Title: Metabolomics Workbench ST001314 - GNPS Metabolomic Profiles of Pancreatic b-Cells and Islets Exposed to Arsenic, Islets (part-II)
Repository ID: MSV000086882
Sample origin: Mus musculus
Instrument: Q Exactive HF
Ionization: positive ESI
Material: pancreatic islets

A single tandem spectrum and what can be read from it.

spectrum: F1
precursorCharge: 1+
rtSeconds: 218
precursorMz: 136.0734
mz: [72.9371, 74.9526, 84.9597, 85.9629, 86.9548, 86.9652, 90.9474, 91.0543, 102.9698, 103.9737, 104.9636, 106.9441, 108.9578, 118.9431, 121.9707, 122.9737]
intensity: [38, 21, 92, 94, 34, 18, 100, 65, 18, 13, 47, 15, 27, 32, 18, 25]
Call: Likely inorganic or metal-containing ion.
